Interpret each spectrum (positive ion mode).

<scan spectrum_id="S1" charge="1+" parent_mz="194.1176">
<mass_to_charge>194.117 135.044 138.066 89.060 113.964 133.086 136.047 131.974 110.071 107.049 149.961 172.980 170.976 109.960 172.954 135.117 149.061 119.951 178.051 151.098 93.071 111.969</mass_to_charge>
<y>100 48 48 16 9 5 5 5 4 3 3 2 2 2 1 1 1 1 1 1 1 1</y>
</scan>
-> The ion is C11H16NO2+. Observed at 3.4 min.

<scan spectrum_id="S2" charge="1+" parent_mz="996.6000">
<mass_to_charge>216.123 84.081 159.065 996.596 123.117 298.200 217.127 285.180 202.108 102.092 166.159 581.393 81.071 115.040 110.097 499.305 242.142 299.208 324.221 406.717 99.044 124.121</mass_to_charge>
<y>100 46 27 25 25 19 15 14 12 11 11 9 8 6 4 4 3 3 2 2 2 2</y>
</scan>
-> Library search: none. No confident formula. Fragments with one fitting formula: 166.159 C11H20N+, 123.117 C9H15+, 115.040 C5H7O3+, 102.092 C5H12NO+, 84.081 C5H10N+, 81.071 C6H9+. Commonly read as 84.081 (lysine or pipecolate immonium), though other structures fit. Observed at 3.4 min.

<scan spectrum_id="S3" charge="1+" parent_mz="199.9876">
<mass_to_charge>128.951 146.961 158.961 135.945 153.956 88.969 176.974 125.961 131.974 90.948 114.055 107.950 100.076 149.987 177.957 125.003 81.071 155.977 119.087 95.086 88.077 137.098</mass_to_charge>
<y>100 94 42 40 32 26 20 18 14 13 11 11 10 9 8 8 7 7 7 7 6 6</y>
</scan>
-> Likely inorganic or metal-containing ion. (p = 0.80). Observed at 3.5 min.

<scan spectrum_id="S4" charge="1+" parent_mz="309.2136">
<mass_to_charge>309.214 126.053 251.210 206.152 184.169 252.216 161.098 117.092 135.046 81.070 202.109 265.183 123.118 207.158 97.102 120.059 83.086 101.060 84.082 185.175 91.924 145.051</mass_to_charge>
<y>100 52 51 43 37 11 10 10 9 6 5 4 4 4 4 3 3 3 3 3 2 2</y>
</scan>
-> Tentatively carboxymethyl-dimethyl-[3-(octanoylamino)propyl]azanium, CCCCCCCC(=O)NCCC[N+](C)(C)CC(=O)[O-] (C15H30N2O3, [M+Na]+). Class: Carboxylic acids and derivatives. (p = 0.69). Observed at 3.5 min.
Candidates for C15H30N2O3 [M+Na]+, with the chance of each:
carboxymethyl-dimethyl-[3-(octanoylamino)propyl]azanium, CCCCCCCC(=O)NCCC[N+](C)(C)CC(=O)[O-], p=0.69
not listed, p=0.31
Peak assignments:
81.070: C6H9+
83.086: C6H11+
84.082: C5H10N+
97.102: C7H13+
101.060: C5H9O2+
123.118: C9H15+ (loss of C6H15N2NaO3)
126.053: C4H9NNaO2+ (loss of C11H21NO)
184.169: C11H22NO+ (loss of C4H8NNaO2)
206.152: C11H21NNaO+ (loss of C4H9NO2)
251.210: C13H28N2NaO+ (loss of C2H2O2)
309.214: C15H30N2NaO3+ (precursor)

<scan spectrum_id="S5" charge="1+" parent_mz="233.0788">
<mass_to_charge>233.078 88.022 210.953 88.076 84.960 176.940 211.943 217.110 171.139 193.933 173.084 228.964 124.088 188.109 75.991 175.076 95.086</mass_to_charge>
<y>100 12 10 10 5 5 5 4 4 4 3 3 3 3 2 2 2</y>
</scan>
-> Best ion formula, uncertain: C11H14NaO4+. A better scan would help confirm this. Observed at 3.6 min.

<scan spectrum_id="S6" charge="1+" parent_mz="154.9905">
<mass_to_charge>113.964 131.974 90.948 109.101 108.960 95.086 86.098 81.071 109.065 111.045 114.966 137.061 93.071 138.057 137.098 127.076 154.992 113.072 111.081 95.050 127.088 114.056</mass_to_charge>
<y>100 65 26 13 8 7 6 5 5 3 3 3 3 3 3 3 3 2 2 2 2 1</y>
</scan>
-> Likely iron adduct ion: FeC4H7N2O+. (p = 0.92). Observed at 3.7 min.

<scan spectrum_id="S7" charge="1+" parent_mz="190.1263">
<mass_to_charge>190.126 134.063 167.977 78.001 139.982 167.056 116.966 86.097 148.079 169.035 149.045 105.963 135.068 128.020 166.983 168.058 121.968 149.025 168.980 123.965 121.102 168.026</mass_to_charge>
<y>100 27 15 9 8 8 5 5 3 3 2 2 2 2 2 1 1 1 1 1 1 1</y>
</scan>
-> C9H20NOS+; most likely C9H19NOS as [M+H]+. No structure assigned. (p = 0.82). Observed at 4.0 min.
Peak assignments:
78.001: CH4NOS+ (loss of C8H16)
86.097: C5H12N+ (loss of C4H8OS)
134.063: C5H12NOS+ (loss of C4H8)
148.079: C6H14NOS+ (loss of C3H6)
190.126: C9H20NOS+ (precursor)

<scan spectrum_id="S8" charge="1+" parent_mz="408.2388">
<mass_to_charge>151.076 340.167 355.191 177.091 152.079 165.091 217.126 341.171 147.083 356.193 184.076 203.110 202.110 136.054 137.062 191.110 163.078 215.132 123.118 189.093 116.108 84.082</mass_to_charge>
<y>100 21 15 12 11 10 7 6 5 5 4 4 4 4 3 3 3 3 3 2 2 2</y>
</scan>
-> Tentatively 2,3-bis[(3,4-dimethoxyphenyl)methyl]butane-1,4-diol, COc1ccc(CC(CO)C(CO)Cc2ccc(OC)c(OC)c2)cc1OC (C22H30O6, [M+NH4]+). Class: Dibenzylbutane lignans. (p = 0.51). Observed at 4.1 min.
Candidates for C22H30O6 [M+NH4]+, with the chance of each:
2,3-bis[(3,4-dimethoxyphenyl)methyl]butane-1,4-diol, COc1ccc(CC(CO)C(CO)Cc2ccc(OC)c(OC)c2)cc1OC, p=0.51
not listed, p=0.49
Peak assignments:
151.076: C9H11O2+
165.091: C10H13O2+
177.091: C11H13O2+
184.076: C12H10NO+
340.167: C21H24O4+•
355.191: C22H27O4+ (loss of 2 H2O + NH3)

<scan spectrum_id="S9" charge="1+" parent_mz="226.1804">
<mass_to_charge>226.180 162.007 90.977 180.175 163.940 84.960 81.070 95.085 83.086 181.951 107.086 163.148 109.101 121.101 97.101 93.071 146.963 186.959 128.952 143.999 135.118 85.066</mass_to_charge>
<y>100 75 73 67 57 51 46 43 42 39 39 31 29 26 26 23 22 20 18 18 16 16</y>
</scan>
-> Best ion formula, uncertain: C13H24NO2+. Observed at 4.1 min.

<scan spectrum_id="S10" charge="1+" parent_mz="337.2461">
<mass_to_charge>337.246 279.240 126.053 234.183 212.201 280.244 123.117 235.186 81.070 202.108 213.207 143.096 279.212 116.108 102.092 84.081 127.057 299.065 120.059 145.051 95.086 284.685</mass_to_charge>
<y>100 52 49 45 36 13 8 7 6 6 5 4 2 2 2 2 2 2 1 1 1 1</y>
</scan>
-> [M+Na]+ of C17H34N2O3, probably 2-[3-(decanoylamino)propyl-dimethylazaniumyl]acetate, CCCCCCCCCC(=O)NCCC[N+](C)(C)CC(=O)[O-]. (p = 0.71). Observed at 4.2 min.
Candidates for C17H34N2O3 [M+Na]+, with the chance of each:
2-[3-(decanoylamino)propyl-dimethylazaniumyl]acetate, CCCCCCCCCC(=O)NCCC[N+](C)(C)CC(=O)[O-], p=0.71
not listed, p=0.29
Peak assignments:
81.070: C6H9+
123.117: C9H15+
126.053: C4H9NNaO2+
212.201: C13H26NO+ from *CCCNC(=O)CCCCCCCCC
234.183: C13H25NNaO+ (loss of C4H9NO2)
279.240: C15H32N2NaO+ from *[N+](C)(C)CCCNC(=O)CCCCCCCCC
337.246: C17H34N2NaO3+ (precursor)

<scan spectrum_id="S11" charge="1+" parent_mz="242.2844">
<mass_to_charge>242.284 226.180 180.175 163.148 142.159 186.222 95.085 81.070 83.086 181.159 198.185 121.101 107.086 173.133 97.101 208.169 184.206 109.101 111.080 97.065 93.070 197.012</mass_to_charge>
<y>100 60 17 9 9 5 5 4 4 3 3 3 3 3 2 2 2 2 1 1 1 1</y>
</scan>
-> The ion is C16H36N+. A better scan would help confirm this. Observed at 4.2 min.

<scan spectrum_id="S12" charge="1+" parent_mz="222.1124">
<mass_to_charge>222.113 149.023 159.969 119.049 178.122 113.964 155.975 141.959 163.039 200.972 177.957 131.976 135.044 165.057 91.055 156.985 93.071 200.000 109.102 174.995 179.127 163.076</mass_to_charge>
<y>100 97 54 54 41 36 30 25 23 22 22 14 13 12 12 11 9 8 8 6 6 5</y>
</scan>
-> Best ion formula, uncertain: C12H16NO3+. A better scan would help confirm this. (p = 0.88). Observed at 4.3 min.
Peak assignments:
91.055: C7H7+ (loss of C5H9NO3)
93.071: C7H9+ (loss of C5H7NO3)
119.049: C8H7O+ (loss of C4H9NO2)
135.044: C8H7O2+ (loss of C4H9NO)
149.023: C8H5O3+ (loss of C4H11N)
163.039: C9H7O3+ (loss of C3H9N)
163.076: C10H11O2+ (loss of C2H5NO)
178.122: C11H16NO+ (loss of CO2)
222.113: C12H16NO3+ (precursor)

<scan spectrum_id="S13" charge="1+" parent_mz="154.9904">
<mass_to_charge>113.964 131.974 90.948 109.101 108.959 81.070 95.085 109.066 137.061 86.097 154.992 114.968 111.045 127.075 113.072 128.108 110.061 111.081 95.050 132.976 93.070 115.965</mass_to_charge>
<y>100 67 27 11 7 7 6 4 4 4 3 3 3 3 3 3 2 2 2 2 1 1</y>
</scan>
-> Likely iron adduct ion: FeC4H7N2O+. (p = 0.92). Observed at 4.3 min.

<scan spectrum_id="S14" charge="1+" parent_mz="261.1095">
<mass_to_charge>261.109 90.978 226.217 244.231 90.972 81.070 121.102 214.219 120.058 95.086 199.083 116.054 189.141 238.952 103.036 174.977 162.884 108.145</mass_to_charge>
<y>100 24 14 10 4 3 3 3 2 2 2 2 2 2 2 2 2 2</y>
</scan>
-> The ion is C13H18NaO4+. This ion alone may not settle the call. Observed at 4.3 min.

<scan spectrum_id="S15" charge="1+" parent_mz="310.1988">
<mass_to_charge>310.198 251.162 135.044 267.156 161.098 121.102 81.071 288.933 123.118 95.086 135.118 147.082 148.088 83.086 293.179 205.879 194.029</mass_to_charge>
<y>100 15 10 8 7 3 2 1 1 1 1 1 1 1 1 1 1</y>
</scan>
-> C15H29NNaO4+; most likely C15H29NO4 as [M+Na]+. No structure assigned. This ion alone may not settle the call. (p = 0.81). Observed at 4.4 min.
Peak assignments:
81.071: C6H9+
83.086: C6H11+
95.086: C7H11+
121.102: C9H13+ (loss of C6H16NNaO4)
123.118: C9H15+ (loss of C6H14NNaO4)
135.044: C8H7O2+ (loss of C7H22NNaO2)
135.118: C10H15+ (loss of C5H14NNaO4)
251.162: C13H24NaO3+ (loss of C2H5NO)
267.156: C13H24NaO4+ (loss of C2H5N)
310.198: C15H29NNaO4+ (precursor)

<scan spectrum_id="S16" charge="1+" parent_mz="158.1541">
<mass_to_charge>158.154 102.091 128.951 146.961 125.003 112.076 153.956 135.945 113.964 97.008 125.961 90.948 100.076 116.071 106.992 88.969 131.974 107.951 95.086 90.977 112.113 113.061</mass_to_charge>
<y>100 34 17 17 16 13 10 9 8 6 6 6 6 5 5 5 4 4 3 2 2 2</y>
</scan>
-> Best ion formula, uncertain: C9H20NO+. Observed at 4.4 min.

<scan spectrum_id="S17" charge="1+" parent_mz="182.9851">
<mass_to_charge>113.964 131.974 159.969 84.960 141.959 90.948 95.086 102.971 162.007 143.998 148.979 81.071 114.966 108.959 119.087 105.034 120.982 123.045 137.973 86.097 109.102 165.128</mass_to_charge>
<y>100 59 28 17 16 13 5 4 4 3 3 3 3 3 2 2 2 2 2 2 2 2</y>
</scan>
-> Likely inorganic or metal-containing ion. (p = 0.80). Observed at 4.4 min.

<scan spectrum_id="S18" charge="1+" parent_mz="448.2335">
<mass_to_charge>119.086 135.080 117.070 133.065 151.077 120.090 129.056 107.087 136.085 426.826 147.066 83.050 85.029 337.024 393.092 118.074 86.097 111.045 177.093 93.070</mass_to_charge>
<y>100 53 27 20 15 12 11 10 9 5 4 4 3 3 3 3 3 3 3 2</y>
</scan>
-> Best ion formula, uncertain: C24H34NO7+. (p = 0.68). Observed at 4.4 min.
Peak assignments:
83.050: C5H7O+
117.070: C9H9+
119.086: C9H11+
133.065: C9H9O+
135.080: C9H11O+
147.066: C6H11O4+

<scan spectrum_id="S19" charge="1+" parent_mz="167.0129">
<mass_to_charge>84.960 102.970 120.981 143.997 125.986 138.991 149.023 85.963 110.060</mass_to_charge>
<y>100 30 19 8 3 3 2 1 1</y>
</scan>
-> Likely inorganic or metal-containing ion. (p = 0.80). Observed at 4.4 min.

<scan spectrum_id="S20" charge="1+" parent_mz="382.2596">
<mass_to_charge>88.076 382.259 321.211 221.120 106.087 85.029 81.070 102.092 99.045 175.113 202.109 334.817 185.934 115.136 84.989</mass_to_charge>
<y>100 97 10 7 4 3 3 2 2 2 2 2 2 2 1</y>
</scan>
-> Best ion formula, uncertain: C21H36NO5+. (p = 0.69). Observed at 4.4 min.
Peak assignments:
88.076: C4H10NO+
106.087: C4H12NO2+
382.259: C21H36NO5+ (precursor)

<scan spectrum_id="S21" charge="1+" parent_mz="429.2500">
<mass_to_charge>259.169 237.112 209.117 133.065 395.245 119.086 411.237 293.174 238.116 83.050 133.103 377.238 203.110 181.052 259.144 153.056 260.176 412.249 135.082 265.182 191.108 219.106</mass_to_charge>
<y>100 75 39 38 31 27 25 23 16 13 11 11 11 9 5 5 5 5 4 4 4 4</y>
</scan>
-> Best ion formula, uncertain: C22H37O8+. A better scan would help confirm this. (p = 0.56). Observed at 4.5 min.
Peak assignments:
83.050: C5H7O+
119.086: C9H11+
133.065: C9H9O+
209.117: C12H17O3+
237.112: C13H17O4+ (loss of C9H20O4)
293.174: C17H25O4+ (loss of C5H12O4)
411.237: C22H35O7+ (loss of H2O)

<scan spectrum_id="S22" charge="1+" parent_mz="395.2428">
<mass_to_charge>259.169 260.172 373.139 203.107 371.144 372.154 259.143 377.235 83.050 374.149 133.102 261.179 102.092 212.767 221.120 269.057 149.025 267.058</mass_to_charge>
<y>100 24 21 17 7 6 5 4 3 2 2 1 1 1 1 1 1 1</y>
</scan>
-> Best ion formula, uncertain: C22H35O6+. A better scan would help confirm this. (p = 0.73). Observed at 4.5 min.
Candidates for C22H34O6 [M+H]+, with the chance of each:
CC(C)(C)c1cc(C=CC(=O)OCC(CO)(CO)CO)cc(C(C)(C)C)c1O (in silico), p=0.13
not listed, p=0.87
Peak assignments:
203.107: C13H15O2+ (loss of C9H20O4)
259.169: C17H23O2+ (loss of C5H12O4)

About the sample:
Listed for the study as a whole: Homo sapiens, Propionibacterium acnes
MS platform: Q Exactive
Study design: Hair follicle extracts were analysed to detect propimycin, a cyclic peptide potentially produced by Propionibacterium acnes in skin pores. Untargeted LC-MS was combined with targeted analysis. Samples include patient follicle extracts, colony samples, blanks and standards.
Preparation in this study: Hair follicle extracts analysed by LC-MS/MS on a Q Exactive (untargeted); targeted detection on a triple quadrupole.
Dataset: hair follicles propimycin detection
MassIVE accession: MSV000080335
